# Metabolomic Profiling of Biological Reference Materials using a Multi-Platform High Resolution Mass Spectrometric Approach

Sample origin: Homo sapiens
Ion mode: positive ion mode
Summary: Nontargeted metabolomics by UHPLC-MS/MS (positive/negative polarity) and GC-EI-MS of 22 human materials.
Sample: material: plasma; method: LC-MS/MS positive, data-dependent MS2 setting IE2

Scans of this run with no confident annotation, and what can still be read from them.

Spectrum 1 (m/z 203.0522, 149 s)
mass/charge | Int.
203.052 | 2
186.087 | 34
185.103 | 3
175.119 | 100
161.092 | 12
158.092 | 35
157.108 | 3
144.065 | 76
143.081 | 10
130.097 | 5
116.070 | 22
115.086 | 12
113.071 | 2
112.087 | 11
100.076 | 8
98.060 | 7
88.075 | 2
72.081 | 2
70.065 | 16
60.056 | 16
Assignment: By mass alone: 98.060 C5H8NO+.

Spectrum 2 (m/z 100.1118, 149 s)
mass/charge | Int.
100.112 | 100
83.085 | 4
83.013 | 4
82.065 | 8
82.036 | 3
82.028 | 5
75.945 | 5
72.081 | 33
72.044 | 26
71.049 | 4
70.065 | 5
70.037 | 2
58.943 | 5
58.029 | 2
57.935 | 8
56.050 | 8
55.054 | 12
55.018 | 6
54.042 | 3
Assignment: Likely formula C6H13N ([M+H]+, ion C6H14N+).

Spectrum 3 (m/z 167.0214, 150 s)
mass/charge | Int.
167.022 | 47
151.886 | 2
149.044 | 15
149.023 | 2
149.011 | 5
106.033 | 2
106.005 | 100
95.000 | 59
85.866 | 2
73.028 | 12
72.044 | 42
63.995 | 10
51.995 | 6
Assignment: Best ion formula, uncertain: C4H8ClN2O3+.
Chance of each structure for C4H7ClN2O3 [M+H]+: O=C(O)CCNC(=O)NCl (in silico) 12% | not listed 88%
Peaks: 167.022 = C4H8ClN2O3+ precursor | 149.011 = C4H6ClN2O2+ loss of H2O | 106.005 = C3H5ClNO+ loss of CH3NO2 | 73.028 = C3H5O2+ loss of CH3ClN2O | 72.044 = C3H6NO+ loss of CH2ClNO2 | 63.995 = CH3ClN+

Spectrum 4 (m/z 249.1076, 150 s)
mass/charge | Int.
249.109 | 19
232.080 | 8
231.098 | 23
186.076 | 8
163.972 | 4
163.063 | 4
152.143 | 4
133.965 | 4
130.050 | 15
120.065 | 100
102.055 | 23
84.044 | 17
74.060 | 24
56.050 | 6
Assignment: [M+H]+ of C9H16N2O6, probably gamma-glutamylthreonine, CC(O)C(NC(=O)CCC(N)C(=O)O)C(=O)O.
Chance of each structure for C9H16N2O6 [M+H]+: gamma-glutamylthreonine, CC(O)C(NC(=O)CCC(N)C(=O)O)C(=O)O 76% | not listed 24%
Peaks: 249.109 = C9H17N2O6+ precursor | 232.080 = C9H14NO6+ loss of NH3 | 231.098 = C9H15N2O5+ loss of H2O | 186.076 = C8H12NO4+ loss of CH5NO2 | 130.050 = C5H8NO3+ (*C(=O)CCC(N)C(=O)O) | 120.065 = C4H10NO3+ (*NC(C(=O)O)C(C)O) | 102.055 = C4H8NO2+ (*CCC(N)C(=O)O) | 84.044 = C4H6NO+ | 74.060 = C3H8NO+ | 56.050 = C3H6N+

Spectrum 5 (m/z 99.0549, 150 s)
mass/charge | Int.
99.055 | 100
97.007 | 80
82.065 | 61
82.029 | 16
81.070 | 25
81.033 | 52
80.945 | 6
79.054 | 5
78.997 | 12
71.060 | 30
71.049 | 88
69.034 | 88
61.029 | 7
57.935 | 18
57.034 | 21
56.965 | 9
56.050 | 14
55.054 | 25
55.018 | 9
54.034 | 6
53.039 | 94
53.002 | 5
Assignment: Composition C4H7N2O+; not identified further.

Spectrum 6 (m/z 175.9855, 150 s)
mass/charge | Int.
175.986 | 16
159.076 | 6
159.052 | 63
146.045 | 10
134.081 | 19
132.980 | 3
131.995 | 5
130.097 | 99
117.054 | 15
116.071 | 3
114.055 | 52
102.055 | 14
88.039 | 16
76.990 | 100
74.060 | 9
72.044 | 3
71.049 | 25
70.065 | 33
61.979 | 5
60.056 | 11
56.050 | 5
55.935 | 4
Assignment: Unassigned.

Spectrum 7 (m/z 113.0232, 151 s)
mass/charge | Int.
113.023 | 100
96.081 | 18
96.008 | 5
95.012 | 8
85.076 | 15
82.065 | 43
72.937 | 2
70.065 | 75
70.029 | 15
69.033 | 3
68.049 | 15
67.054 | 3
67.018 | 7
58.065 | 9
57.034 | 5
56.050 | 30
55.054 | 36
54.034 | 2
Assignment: Mass differences fit H2O to 95.012. By mass alone: 95.012 C5H3O2+, 67.018 C4H3O+, 57.034 C3H5O+.

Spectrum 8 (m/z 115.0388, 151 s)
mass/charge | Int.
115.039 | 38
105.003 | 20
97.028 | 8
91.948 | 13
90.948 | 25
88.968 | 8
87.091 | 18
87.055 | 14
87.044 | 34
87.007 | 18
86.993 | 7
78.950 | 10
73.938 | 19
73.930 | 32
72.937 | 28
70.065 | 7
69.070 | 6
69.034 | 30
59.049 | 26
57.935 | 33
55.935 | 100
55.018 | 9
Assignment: Likely formula C5H6O3 ([M+H]+, ion C5H7O3+). Some main peaks are unassigned, so the spectrum may be mixed.

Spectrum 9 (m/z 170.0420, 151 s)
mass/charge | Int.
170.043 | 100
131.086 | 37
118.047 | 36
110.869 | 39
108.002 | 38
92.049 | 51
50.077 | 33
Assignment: Composition C5H9NNaO4+; not identified further. A better scan would help confirm this.

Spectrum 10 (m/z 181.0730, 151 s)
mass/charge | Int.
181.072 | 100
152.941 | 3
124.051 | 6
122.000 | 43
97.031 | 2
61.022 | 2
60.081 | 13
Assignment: [M]+ of C6H14ClN2O2, probably 2-(chlorocarbamoyloxy)ethyl-trimethylazanium, C[N+](C)(C)CCOC(=O)NCl. Class: Organonitrogen compounds.
Chance of each structure for C6H14ClN2O2 [M]+: 2-(chlorocarbamoyloxy)ethyl-trimethylazanium, C[N+](C)(C)CCOC(=O)NCl 74% | not listed 26%
Peaks: 181.072 = C6H14ClN2O2+ precursor | 122.000 = C3H5ClNO2+ loss of C3H9N | 60.081 = C3H10N+ protonated trimethylamine

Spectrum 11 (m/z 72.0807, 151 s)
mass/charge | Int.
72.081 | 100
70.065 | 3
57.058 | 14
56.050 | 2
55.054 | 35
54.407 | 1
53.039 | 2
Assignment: Likely formula C4H9N ([M+H]+, ion C4H10N+).
Chance of each structure: Pyrrolidine, C1CCNC1 as [M+H]+ 19% | 1-amino-2-methylpropan-2-ol, CC(C)(O)CN as [M+H-H2O]+ 5% | not listed 76%
Peaks: 72.081 = C4H10N+ precursor | 56.050 = C3H6N+ loss of CH4 | 55.054 = C4H7+ loss of NH3

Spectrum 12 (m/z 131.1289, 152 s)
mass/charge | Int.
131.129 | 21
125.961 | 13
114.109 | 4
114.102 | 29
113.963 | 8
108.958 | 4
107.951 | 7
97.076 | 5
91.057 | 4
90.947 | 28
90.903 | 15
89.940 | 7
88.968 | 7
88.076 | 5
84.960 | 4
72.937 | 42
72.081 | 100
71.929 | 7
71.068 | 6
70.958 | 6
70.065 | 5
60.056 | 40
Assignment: Tentatively Agmatine, N=C(N)NCCCCN (C5H14N4, [M+H]+). Class: Organonitrogen compounds.
Chance of each structure for C5H14N4 [M+H]+: Agmatine, N=C(N)NCCCCN 64% | not listed 36%
Peaks: 131.129 = C5H15N4+ precursor | 114.102 = C5H12N3+ loss of NH3 | 72.081 = C4H10N+ loss of CH5N3 | 70.065 = C4H8N+ loss of CH7N3

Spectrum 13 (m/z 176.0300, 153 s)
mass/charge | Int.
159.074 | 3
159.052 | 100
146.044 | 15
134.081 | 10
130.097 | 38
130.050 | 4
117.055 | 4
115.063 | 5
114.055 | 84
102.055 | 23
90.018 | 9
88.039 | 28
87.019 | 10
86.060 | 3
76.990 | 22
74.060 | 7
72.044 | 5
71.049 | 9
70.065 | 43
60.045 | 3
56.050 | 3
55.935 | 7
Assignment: Best ion formula, uncertain: C4H6N3O5+. A better scan would help confirm this. Some main peaks are unassigned, so the spectrum may be mixed.

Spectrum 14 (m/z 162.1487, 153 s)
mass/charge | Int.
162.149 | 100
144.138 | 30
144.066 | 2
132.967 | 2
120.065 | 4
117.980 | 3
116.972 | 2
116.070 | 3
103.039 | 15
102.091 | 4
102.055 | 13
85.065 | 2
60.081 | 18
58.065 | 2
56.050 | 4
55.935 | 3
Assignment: Best ion formula, uncertain: C8H20NO2+.
Peaks: 162.149 = C8H20NO2+ precursor | 144.138 = C8H18NO+ loss of H2O | 102.091 = C5H12NO+ loss of C3H8O | 85.065 = C5H9O+ loss of C3H11NO | 60.081 = C3H10N+ | 58.065 = C3H8N+ | 56.050 = C3H6N+

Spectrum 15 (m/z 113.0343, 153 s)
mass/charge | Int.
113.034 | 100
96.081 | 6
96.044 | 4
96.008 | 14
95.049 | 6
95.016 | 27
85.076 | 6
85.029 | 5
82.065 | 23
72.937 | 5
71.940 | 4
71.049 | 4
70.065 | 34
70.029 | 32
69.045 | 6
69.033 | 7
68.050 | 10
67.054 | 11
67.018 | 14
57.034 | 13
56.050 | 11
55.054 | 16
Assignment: Likely formula C4H4N2O2 ([M+H]+, ion C4H5N2O2+).

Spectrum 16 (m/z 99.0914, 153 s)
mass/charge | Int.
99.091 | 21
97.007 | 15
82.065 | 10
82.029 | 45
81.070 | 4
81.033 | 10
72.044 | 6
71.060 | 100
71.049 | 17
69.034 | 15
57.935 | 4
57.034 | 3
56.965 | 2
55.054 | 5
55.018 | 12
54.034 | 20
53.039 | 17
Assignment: Likely formula C5H10N2 ([M+H]+, ion C5H11N2+).
Peaks: 99.091 = C5H11N2+ precursor | 82.065 = C5H8N+ loss of NH3 | 71.060 = C3H7N2+ loss of C2H4 | 55.054 = C4H7+ loss of CH4N2 | 54.034 = C3H4N+ loss of C2H7N | 53.039 = C4H5+ loss of CH6N2

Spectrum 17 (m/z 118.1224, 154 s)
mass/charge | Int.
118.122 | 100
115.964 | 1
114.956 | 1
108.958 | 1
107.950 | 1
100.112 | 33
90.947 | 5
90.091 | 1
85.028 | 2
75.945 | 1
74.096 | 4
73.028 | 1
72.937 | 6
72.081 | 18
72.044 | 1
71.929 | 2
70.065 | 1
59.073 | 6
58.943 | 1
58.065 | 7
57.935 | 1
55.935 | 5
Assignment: Tentatively N,N-Diethylethanolamine, CCN(CC)CCO (C6H15NO, [M+H]+).
Chance of each structure for C6H15NO [M+H]+: N,N-Diethylethanolamine, CCN(CC)CCO 57% | not listed 43%
Peaks: 118.122 = C6H16NO+ precursor | 100.112 = C6H14N+ loss of H2O | 74.096 = C4H12N+ loss of C2H4O | 72.081 = C4H10N+ loss of C2H6O | 58.065 = C3H8N+ loss of C3H8O

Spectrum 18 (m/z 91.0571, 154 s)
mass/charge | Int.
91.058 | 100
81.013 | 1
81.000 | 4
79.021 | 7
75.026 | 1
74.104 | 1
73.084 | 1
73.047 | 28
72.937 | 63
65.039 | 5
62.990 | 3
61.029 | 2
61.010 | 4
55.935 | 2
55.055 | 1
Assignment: Mass differences fit H2O to 73.047.

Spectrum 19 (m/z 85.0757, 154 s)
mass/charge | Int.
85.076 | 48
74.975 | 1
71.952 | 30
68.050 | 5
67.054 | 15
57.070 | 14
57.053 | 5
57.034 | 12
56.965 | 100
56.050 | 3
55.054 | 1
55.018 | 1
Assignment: Best ion formula, uncertain: C4H9N2+.

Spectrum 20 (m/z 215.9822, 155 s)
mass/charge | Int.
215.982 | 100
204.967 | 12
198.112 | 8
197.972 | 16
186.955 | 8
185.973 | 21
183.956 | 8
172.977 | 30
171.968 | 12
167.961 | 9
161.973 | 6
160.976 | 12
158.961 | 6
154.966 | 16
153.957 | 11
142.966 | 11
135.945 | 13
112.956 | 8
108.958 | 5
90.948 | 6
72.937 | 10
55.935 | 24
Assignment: Reads as inorganic or metal-containing ion.

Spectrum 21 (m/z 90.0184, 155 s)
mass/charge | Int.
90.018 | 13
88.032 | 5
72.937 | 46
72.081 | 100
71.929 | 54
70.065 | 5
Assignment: Best ion formula, uncertain: C2H4NO3+. Some main peaks are unassigned, so the spectrum may be mixed.

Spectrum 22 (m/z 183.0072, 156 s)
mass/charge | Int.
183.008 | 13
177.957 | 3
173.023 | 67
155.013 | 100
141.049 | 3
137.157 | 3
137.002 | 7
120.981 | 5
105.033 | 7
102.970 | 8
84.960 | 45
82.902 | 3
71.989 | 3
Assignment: Likely calcium adduct ion: CaC5H7N2O3+.
